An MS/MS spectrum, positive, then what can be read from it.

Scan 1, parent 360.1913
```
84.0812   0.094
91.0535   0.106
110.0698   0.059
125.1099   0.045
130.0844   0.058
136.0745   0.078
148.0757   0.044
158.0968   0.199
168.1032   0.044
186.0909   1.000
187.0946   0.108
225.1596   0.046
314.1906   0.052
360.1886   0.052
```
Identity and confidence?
Ion C19H26N3O4+, likely [M+H]+ of C19H25N3O4; structure open. tR 2.7 min.
Annotated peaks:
  84.0812 = C5H10N+
  91.0535 = C7H7+
  136.0745 = C8H10NO+
  148.0757 = C9H10NO+
  186.0909 = C12H12NO+
  225.1596 = C12H21N2O2+
  360.1886 = C19H26N3O4+ precursor

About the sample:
Organism or sample type: Homo sapiens
Acquired on: maXis
Preparation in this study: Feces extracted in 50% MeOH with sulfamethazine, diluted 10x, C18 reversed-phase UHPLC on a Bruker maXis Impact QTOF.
This injection: method: C18 RP-UHPLC, Bruker maXis Impact; clinical group: HIV infection with opioid and methamphetamine addiction; extract: 50% methanol; material: feces; treatment: no buffer
Data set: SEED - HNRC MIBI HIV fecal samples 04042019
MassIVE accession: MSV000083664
